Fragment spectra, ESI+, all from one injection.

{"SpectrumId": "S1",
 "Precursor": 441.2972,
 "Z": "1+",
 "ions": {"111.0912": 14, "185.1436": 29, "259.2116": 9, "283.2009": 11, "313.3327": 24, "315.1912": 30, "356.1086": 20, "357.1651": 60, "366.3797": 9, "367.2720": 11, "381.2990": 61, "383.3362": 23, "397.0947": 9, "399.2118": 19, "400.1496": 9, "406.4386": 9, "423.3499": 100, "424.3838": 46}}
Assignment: Best ion formula, uncertain: C26H42NaO4+. Another ion of the same compound would help confirm this. tR 86.3 min.

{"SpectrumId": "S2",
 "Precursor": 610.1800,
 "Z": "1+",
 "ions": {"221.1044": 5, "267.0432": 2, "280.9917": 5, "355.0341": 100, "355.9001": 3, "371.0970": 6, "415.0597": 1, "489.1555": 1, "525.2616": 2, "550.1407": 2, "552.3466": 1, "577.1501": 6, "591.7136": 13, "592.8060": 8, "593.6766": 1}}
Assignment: Reads as siloxane background ion. This scan alone may not settle the call. Confidence 0.93. tR 86.4 min.

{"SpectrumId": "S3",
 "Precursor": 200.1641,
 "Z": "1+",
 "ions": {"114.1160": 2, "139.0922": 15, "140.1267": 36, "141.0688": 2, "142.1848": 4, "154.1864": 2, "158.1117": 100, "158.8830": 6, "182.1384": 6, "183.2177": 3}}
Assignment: Best ion formula, uncertain: C11H22NO2+. Much of the strong signal is not assigned to this ion. tR 86.5 min.

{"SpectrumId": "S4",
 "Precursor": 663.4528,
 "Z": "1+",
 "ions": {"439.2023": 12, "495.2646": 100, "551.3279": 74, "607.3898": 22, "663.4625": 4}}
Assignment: [M+H]+ of C42H63O4P, probably Tris(2,4-di-tert-butylphenyl)phosphate, CC(C)(C)c1ccc(OP(=O)(Oc2ccc(C(C)(C)C)cc2C(C)(C)C)Oc2ccc(C(C)(C)C)cc2C(C)(C)C)c(C(C)(C)C)c1. Confidence 0.80. tR 86.8 min.
Peaks:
  439.2023 C26H32O4P+
  495.2646 C30H40O4P+
  551.3279 C34H48O4P+
  607.3898 C38H56O4P+
Candidates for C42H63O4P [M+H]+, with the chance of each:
  Tris(2,4-di-tert-butylphenyl)phosphate, CC(C)(C)c1ccc(OP(=O)(Oc2ccc(C(C)(C)C)cc2C(C)(C)C)Oc2ccc(C(C)(C)C)cc2C(C)(C)C)c(C(C)(C)C)c1 0.80
  tris(3,5-ditert-butylphenyl) phosphate, CC(C)(C)c1cc(OP(=O)(Oc2cc(C(C)(C)C)cc(C(C)(C)C)c2)Oc2cc(C(C)(C)C)cc(C(C)(C)C)c2)cc(C(C)(C)C)c1 0.04
  something else 0.16

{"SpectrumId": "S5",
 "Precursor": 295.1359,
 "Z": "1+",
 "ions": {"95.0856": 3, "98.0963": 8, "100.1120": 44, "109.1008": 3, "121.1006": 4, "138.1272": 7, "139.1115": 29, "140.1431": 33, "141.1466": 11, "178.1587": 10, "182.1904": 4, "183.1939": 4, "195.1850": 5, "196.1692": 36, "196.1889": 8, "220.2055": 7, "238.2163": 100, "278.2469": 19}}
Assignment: Low-mass fragments fit 139.1115 C9H15O+, 100.1120 C6H14N+, 98.0963 C6H12N+. tR 86.8 min.

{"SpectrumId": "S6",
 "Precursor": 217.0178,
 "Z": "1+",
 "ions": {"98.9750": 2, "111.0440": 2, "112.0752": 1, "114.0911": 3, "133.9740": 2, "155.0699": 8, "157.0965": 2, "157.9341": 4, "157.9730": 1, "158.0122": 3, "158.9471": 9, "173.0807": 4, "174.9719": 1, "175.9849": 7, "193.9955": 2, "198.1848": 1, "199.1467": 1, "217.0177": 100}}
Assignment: Neutral losses: C3H6 to 174.9719. Low-mass fragments fit 111.0440 C6H7O2+. tR 86.8 min.

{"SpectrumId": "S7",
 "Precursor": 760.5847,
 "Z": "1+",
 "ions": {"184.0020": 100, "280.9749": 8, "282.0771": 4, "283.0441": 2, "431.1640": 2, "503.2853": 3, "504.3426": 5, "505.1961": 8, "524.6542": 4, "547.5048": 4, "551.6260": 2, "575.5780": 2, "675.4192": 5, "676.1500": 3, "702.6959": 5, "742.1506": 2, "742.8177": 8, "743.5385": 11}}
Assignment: Best ion formula, uncertain: C42H83NO8P+. tR 86.9 min.

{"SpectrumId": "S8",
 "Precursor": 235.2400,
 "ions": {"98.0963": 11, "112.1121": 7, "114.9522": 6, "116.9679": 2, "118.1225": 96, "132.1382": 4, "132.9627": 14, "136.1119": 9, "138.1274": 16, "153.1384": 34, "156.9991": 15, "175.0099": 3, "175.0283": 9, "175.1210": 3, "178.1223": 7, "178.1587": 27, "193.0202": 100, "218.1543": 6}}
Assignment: The ion at 118.1225 would be the monomer if this is a proton-bound dimer. tR 86.9 min.

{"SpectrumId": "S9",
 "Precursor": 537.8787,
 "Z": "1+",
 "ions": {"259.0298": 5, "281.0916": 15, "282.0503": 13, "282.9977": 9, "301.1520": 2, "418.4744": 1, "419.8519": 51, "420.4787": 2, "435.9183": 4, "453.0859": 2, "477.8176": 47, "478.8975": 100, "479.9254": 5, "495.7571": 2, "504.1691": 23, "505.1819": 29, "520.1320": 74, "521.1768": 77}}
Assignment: Reads as inorganic or metal-containing ion. This scan alone may not settle the call. Confidence 0.78. tR 87.0 min.

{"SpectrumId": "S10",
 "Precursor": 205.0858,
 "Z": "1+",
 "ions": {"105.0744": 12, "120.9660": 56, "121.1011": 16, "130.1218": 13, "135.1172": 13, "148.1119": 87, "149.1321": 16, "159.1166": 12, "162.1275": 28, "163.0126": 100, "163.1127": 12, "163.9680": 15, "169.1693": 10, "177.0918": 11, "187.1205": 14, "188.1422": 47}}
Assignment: Best ion formula, uncertain: C12H13O3+. The call may need more than this one scan. tR 87.0 min.

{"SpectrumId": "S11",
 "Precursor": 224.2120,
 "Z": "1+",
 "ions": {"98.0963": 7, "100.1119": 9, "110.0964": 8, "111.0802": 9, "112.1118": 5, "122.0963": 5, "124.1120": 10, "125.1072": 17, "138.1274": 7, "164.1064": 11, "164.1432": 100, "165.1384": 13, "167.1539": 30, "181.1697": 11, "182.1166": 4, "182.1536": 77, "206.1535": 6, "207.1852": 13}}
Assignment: Likely formula C13H25N3 ([M+H]+, ion C13H26N3+). Confidence 0.86. tR 87.0 min.
Peaks:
  98.0963 C6H12N+
  100.1119 C6H14N+
  110.0964 C7H12N+
  112.1118 C7H14N+
  122.0963 C8H12N+
  124.1120 C8H14N+
  125.1072 C7H13N2+
  138.1274 C9H16N+
  164.1432 C11H18N+
  165.1384 C10H17N2+
  167.1539 C10H19N2+
  181.1697 C11H21N2+
  207.1852 C13H23N2+
Candidates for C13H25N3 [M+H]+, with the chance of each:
  CC(C)C1N2CC3(C)CN1CC(C)(C2)C3N 0.11
  something else 0.89

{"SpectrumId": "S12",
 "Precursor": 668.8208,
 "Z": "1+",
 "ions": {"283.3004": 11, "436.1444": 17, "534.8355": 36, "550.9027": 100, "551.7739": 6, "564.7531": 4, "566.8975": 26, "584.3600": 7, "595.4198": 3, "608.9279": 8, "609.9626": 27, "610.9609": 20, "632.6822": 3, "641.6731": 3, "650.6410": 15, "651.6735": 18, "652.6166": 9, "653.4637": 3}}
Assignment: Reads as inorganic or metal-containing ion. Confidence 0.65. tR 87.1 min.

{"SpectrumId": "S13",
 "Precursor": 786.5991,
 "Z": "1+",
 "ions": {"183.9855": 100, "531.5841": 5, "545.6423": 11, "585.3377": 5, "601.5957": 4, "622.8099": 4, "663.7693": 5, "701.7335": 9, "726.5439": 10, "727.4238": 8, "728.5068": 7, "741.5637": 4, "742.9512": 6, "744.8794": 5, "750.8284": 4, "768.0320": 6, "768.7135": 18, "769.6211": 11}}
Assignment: Best ion formula, uncertain: C44H85NO8P+. Much of the strong signal is not assigned to this ion. tR 87.2 min.

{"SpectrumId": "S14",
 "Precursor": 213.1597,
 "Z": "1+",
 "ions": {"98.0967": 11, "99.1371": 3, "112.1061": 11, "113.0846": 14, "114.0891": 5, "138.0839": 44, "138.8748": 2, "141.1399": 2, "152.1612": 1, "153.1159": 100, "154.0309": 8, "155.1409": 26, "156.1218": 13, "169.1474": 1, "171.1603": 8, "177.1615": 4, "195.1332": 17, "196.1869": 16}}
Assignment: Ion formula C11H21N2O2+; adduct and structure open. This scan alone may not settle the call. Much of the strong signal is not assigned to this ion. tR 87.3 min.

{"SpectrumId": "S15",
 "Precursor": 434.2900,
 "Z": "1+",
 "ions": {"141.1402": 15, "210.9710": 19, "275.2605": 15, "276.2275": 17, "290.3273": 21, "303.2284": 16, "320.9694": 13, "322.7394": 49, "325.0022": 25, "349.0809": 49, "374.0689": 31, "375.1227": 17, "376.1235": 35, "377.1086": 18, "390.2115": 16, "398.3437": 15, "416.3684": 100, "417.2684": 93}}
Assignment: Best ion formula, uncertain: C25H40NO5+. Much of the strong signal is not assigned to this ion. tR 87.3 min.

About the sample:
Source: Homo sapiens
Instrument: LTQ Orbitrap Velos
Method: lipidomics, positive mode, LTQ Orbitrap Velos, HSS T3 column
Treatment: icMERS-CoV infection
Material: primary human airway epithelial cells
Time: 0 h
Extract: MPLEx chloroform/methanol, organic phase
Title: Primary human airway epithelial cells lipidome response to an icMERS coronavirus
